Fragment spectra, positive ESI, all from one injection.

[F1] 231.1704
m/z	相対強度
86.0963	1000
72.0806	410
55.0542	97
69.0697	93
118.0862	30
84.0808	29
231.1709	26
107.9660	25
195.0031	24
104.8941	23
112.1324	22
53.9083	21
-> Tentatively H-Ile-Val-OH, CCC(C)C(N)C(=O)NC(C(=O)O)C(C)C or a related isomer (C11H22N2O3, [M+H]+). Class: Carboxylic acids and derivatives. RT 529 s.
Possible structures for C11H22N2O3 [M+H]+ (probability): H-Ile-Val-OH, CCC(C)C(N)C(=O)NC(C(=O)O)C(C)C: 0.29; Leucylvaline, CC(C)CC(N)C(=O)NC(C(=O)O)C(C)C: 0.06; not listed: 0.65
Peak formulas, by exact mass: 55.0542: C4H7+; 69.0697: C5H9+; 72.0806: C4H10N+; 86.0963: C5H12N+; 231.1709: C11H23N2O3+ (precursor)

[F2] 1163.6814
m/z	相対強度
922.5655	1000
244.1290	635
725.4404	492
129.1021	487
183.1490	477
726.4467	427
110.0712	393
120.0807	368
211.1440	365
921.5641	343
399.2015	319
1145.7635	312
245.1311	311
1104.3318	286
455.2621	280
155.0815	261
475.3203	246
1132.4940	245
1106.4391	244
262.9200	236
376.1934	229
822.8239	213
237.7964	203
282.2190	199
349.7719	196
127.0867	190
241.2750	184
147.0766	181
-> By mass alone: 155.0815 C7H11N2O2+, 147.0766 C5H11N2O3+, 129.1021 C6H13N2O+, 127.0867 C6H11N2O+, 120.0807 C8H10N+, 110.0712 C5H8N3+. Often a marker: 120.0807 (phenylalanine immonium), 110.0712 (histidine immonium); isomers are possible. No formula scored well. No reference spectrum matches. RT 460 s.

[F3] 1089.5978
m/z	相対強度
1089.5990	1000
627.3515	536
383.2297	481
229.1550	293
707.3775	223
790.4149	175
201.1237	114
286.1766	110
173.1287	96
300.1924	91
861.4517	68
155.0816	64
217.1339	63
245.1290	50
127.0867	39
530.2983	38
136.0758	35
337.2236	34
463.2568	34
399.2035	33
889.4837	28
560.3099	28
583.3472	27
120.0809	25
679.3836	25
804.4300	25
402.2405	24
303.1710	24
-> Tentatively CCC(C)C(NC(=O)C1CCCN1C(=O)CNC(=O)C1CCCN1C(=O)C(Cc1ccccc1)NC(=O)C1CCCN1C(=O)C(Cc1ccc(O)cc1)NC(=O)C(NC(=O)C(CC(C)C)NC(=O)C(N)CO)C(C)C)C(=O)O or a related isomer (C55H80N10O13, [M+H]+). RT 443 s.
Peak formulas, by exact mass: 120.0809: C8H10N+; 127.0867: C6H11N2O+; 136.0758: C8H10NO+; 155.0816: C7H11N2O2+; 173.1287: C8H17N2O2+; 201.1237: C9H17N2O3+; 217.1339: C13H17N2O+; 229.1550: C11H21N2O3+; 245.1290: C14H17N2O2+; 337.2236: C17H29N4O3+; 383.2297: C19H27N8O+; 399.2035: C22H23N8+; 1089.5990: C55H81N10O13+ (precursor)

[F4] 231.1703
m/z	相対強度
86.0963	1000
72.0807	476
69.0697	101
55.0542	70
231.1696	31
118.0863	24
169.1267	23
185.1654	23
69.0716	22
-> Tentatively H-Ile-Val-OH, CCC(C)C(N)C(=O)NC(C(=O)O)C(C)C or a related isomer (C11H22N2O3, [M+H]+). Class: Carboxylic acids and derivatives. RT 535 s.
Possible structures for C11H22N2O3 [M+H]+ (probability): H-Ile-Val-OH, CCC(C)C(N)C(=O)NC(C(=O)O)C(C)C: 0.29; Leucylvaline, CC(C)CC(N)C(=O)NC(C(=O)O)C(C)C: 0.06; not listed: 0.65
Peak formulas, by exact mass: 55.0542: C4H7+; 69.0697: C5H9+; 72.0807: C4H10N+; 86.0963: C5H12N+; 231.1696: C11H23N2O3+ (precursor)

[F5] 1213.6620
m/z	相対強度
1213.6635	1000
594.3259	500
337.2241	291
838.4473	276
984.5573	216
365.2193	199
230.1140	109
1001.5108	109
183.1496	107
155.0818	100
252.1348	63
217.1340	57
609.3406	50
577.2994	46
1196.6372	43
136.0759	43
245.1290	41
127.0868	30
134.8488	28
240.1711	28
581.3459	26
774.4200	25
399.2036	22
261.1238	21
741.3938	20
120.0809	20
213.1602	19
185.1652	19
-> The ion is C61H89N12O14+. RT 445 s.
Peak formulas, by exact mass: 127.0868: C6H11N2O+; 136.0759: C8H10NO+; 155.0818: C7H11N2O2+; 183.1496: C10H19N2O+; 217.1340: C13H17N2O+; 240.1711: C12H22N3O2+; 245.1290: C14H17N2O2+; 252.1348: C12H18N3O3+; 261.1238: C14H17N2O3+; 337.2241: C19H31NO4+•; 365.2193: C19H25N8+; 399.2036: C22H23N8+; 1196.6372: C61H86N11O14+ loss of NH3; 1213.6635: C61H89N12O14+ (precursor)

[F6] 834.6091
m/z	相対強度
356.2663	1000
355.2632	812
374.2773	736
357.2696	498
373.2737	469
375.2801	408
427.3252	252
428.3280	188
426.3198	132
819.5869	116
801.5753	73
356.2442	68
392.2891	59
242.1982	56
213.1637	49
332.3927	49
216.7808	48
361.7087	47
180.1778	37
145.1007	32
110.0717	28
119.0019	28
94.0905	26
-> Best ion formula, uncertain: C48H84NO10+. RT 480 s.

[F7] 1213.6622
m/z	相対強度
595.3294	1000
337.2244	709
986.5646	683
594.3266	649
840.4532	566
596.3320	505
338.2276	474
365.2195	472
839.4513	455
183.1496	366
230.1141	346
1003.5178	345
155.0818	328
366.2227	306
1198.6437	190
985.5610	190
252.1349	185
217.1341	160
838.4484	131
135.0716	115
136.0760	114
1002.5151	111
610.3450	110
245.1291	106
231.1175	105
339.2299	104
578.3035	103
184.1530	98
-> Best ion formula, uncertain: C61H89N12O14+. RT 446 s.
Peak formulas, by exact mass: 136.0760: C8H10NO+; 155.0818: C7H11N2O2+; 183.1496: C10H19N2O+; 217.1341: C13H17N2O+; 245.1291: C14H17N2O2+; 252.1349: C12H18N3O3+; 337.2244: C19H31NO4+•; 338.2276: C14H32N3O6+; 365.2195: C19H25N8+; 366.2227: C15H32N3O7+; 1002.5151: C52H72N7O13+

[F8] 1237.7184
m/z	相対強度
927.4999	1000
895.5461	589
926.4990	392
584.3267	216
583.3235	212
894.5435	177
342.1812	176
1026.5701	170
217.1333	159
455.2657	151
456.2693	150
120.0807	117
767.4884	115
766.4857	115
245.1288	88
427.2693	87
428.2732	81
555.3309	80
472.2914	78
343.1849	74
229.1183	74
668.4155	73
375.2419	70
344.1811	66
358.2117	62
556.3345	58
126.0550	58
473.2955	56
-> By mass alone: 126.0550 C6H8NO2+, 120.0807 C8H10N+. No formula scored well. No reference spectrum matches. RT 451 s.

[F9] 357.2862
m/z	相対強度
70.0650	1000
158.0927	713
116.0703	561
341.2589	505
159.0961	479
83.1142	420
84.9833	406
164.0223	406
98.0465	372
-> [M+H]+ of C18H36N4O3; probably Arg-C12:0, CCCCCCCCCCCC(=O)NC(CCCNC(=N)N)C(=O)O or a near isomer. RT 530 s.
Possible structures for C18H36N4O3 [M+H]+ (probability): Arg-C12:0, CCCCCCCCCCCC(=O)NC(CCCNC(=N)N)C(=O)O: 0.77; not listed: 0.23
Peak formulas, by exact mass: 70.0650: C4H8N+; 116.0703: C5H10NO2+; 158.0927: C6H12N3O2+

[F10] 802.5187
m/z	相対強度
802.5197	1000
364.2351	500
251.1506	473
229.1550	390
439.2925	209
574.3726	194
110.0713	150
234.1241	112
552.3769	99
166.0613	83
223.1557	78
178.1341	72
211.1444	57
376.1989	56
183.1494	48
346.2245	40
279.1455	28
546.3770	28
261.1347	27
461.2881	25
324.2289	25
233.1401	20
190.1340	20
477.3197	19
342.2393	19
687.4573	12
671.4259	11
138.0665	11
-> Tentatively CC(C)CC(N)C(=O)NC(Cc1cnc[nH]1)C(=O)NC(CC(C)C)C(=O)N1CCCC1C(=O)NC(CC(C)C)C(=O)N1CCCC1C(=O)NC(CC(C)C)C(=O)O or a related isomer (C40H67N9O8, [M+H]+). Class: Polypeptides. RT 452 s.
Possible structures for C40H67N9O8 [M+H]+ (probability): CC(C)CC(N)C(=O)NC(Cc1cnc[nH]1)C(=O)NC(CC(C)C)C(=O)N1CCCC1C(=O)NC(CC(C)C)C(=O)N1CCCC1C(=O)NC(CC(C)C)C(=O)O: 0.57; not listed: 0.43
Peak formulas, by exact mass: 110.0713: C5H8N3+; 166.0613: C7H8N3O2+; 178.1341: C10H16N3+; 183.1494: C10H19N2O+; 211.1444: C11H19N2O2+; 223.1557: C11H19N4O+; 229.1550: C11H21N2O3+; 234.1241: C12H16N3O2+; 251.1506: C12H19N4O2+; 261.1347: C13H17N4O2+; 279.1455: C13H19N4O3+; 364.2351: C20H32N2O4+•; 376.1989: C19H22N9+; 439.2925: C23H35N8O+; 552.3769: C29H46N9O2+; 574.3726: C33H52NO7+; 802.5197: C40H68N9O8+ (precursor)

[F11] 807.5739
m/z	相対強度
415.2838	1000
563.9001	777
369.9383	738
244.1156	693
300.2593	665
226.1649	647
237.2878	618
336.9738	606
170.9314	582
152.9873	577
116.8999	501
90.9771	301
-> Best ion formula, uncertain: C48H80NaO8+. This scan alone may not settle the call. Some main peaks are unassigned, so the spectrum may be mixed. RT 541 s.

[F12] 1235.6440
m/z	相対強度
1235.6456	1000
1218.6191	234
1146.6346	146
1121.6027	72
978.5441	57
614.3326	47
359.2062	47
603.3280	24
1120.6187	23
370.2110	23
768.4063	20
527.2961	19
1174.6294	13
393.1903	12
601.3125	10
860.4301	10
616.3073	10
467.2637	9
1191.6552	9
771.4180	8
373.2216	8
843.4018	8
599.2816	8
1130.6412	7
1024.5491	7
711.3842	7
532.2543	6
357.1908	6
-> Tentatively CCC(C)C(NC(=O)C1CCCN1C(=O)CNC(=O)C1CCCN1C(=O)C(Cc1ccccc1)NC(=O)C1CCCN1C(=O)C(Cc1ccc(O)cc1)NC(=O)C(NC(=O)C(N)CC(C)C)C(C)C)C(=O)N1CCCC1C(=O)NC(CC(N)=O)C(=O)O or a related isomer (C61H88N12O14, [M+Na]+). This ion alone may not settle the call. RT 446 s.
Peak formulas, by exact mass: 359.2062: C18H31O7+; 1146.6346: C61H84N11O11+ loss of H4NNaO3; 1174.6294: C60H85N11NaO12+ loss of CH3NO2; 1218.6191: C61H85N11NaO14+ loss of NH3; 1235.6456: C61H88N12NaO14+ (precursor)

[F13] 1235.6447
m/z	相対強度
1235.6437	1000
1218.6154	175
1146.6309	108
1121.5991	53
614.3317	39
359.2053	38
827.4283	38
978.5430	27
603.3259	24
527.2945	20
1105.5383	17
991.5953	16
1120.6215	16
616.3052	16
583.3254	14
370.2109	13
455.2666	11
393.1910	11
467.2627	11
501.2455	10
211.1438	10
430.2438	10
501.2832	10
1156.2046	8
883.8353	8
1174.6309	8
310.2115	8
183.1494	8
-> Tentatively CCC(C)C(NC(=O)C1CCCN1C(=O)CNC(=O)C1CCCN1C(=O)C(Cc1ccccc1)NC(=O)C1CCCN1C(=O)C(Cc1ccc(O)cc1)NC(=O)C(NC(=O)C(N)CC(C)C)C(C)C)C(=O)N1CCCC1C(=O)NC(CC(N)=O)C(=O)O or a related isomer (C61H88N12O14, [M+Na]+). This ion alone may not settle the call. RT 442 s.
Peak formulas, by exact mass: 183.1494: C10H19N2O+; 211.1438: C11H19N2O2+; 310.2115: C16H28N3O3+; 1218.6154: C61H85N11NaO14+ loss of NH3; 1235.6437: C61H88N12NaO14+ (precursor)

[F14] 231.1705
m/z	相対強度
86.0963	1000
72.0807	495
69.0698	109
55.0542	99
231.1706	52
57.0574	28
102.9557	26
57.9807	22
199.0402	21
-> Tentatively H-Ile-Val-OH, CCC(C)C(N)C(=O)NC(C(=O)O)C(C)C or a related isomer (C11H22N2O3, [M+H]+). Class: Carboxylic acids and derivatives. RT 526 s.
Possible structures for C11H22N2O3 [M+H]+ (probability): H-Ile-Val-OH, CCC(C)C(N)C(=O)NC(C(=O)O)C(C)C: 0.29; Leucylvaline, CC(C)CC(N)C(=O)NC(C(=O)O)C(C)C: 0.06; not listed: 0.65
Peak formulas, by exact mass: 55.0542: C4H7+; 69.0698: C5H9+; 72.0807: C4H10N+; 86.0963: C5H12N+; 231.1706: C11H23N2O3+ (precursor)

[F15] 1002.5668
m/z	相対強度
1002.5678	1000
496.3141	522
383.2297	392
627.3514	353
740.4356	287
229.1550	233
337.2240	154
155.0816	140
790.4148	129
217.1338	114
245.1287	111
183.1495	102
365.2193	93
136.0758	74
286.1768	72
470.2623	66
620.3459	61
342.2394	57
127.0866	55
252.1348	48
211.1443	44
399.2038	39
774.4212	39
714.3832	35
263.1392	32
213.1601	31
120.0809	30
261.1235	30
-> C52H76N9O11+; most likely C52H75N9O11 as [M+H]+. No structure assigned. RT 444 s.
Peak formulas, by exact mass: 120.0809: C8H10N+; 127.0866: C6H11N2O+; 136.0758: C8H10NO+; 155.0816: C7H11N2O2+; 183.1495: C10H19N2O+; 211.1443: C11H19N2O2+; 213.1601: C11H21N2O2+; 217.1338: C13H17N2O+; 229.1550: C11H21N2O3+; 245.1287: C14H17N2O2+; 252.1348: C12H18N3O3+; 261.1235: C14H17N2O3+; 263.1392: C14H19N2O3+; 342.2394: C18H28N7+; 365.2193: C19H25N8+; 383.2297: C19H27N8O+; 399.2038: C22H23N8+; 470.2623: C22H32N9O3+; 496.3141: C25H38N9O2+; 627.3514: C36H51O9+; 774.4212: C45H60NO10+; 1002.5678: C52H76N9O11+ (precursor)

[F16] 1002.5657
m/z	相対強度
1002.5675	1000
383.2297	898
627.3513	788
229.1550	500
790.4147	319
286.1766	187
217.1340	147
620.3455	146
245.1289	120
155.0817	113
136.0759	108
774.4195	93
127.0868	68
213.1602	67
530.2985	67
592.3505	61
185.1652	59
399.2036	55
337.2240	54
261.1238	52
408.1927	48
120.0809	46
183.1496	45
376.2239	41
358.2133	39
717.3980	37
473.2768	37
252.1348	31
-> C52H76N9O11+; most likely C52H75N9O11 as [M+H]+. No structure assigned. RT 448 s.
Peak formulas, by exact mass: 120.0809: C8H10N+; 127.0868: C6H11N2O+; 136.0759: C8H10NO+; 155.0817: C7H11N2O2+; 183.1496: C10H19N2O+; 185.1652: C10H21N2O+; 213.1602: C11H21N2O2+; 217.1340: C13H17N2O+; 229.1550: C11H21N2O3+; 245.1289: C14H17N2O2+; 261.1238: C14H17N2O3+; 376.2239: C21H26N7+; 383.2297: C19H27N8O+; 399.2036: C22H23N8+; 473.2768: C26H33N8O+; 592.3505: C34H42N9O+; 620.3455: C35H42N9O2+; 627.3513: C36H51O9+; 1002.5675: C52H76N9O11+ (precursor)

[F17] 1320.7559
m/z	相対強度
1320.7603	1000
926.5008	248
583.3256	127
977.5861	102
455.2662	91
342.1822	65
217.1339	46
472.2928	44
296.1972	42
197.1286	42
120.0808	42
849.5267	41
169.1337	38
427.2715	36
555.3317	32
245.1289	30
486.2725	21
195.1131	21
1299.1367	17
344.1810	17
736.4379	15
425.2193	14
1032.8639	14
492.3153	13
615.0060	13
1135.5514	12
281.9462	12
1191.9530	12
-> By mass alone: 169.1337 C9H17N2O+, 120.0808 C8H10N+. Often a marker: 120.0808 (phenylalanine immonium); isomers are possible. No formula scored well. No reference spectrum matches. RT 441 s.

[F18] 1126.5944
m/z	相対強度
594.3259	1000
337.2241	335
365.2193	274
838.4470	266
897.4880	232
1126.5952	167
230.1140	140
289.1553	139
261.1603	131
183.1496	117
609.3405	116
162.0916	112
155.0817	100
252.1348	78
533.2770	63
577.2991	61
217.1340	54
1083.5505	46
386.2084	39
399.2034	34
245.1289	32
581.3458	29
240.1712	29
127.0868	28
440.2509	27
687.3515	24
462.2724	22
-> Best ion formula, uncertain: C57H80N11O13+. RT 444 s.
Peak formulas, by exact mass: 155.0817: C7H11N2O2+; 162.0916: C10H12NO+; 183.1496: C10H19N2O+; 217.1340: C13H17N2O+; 252.1348: C12H18N3O3+; 261.1603: C15H21N2O2+; 289.1553: C16H21N2O3+; 337.2241: C19H31NO4+•; 365.2193: C19H25N8+; 1083.5505: C55H75N10O13+ loss of C2H5N; 1126.5952: C57H80N11O13+ (precursor)

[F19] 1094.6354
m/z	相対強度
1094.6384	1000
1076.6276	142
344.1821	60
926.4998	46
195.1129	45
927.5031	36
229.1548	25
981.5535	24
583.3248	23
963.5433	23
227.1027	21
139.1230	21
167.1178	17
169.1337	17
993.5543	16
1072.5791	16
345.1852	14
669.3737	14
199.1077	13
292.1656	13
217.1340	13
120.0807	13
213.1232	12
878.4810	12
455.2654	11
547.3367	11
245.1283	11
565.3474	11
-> By mass alone: 169.1337 C9H17N2O+, 167.1178 C9H15N2O+, 139.1230 C8H15N2+, 120.0807 C8H10N+. No formula scored well. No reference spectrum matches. RT 441 s.

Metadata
Mass spectrometer: Orbitrap Fusion Lumos
Preparation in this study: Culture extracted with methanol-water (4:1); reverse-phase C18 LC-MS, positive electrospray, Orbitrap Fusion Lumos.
This injection: extract: methanol-water (4:1); method: C18 reverse phase, positive ESI, Orbitrap Fusion Lumos; run type: medium control; treatment: cholic acid and deoxycholic acid without GR-7; material: culture
Project: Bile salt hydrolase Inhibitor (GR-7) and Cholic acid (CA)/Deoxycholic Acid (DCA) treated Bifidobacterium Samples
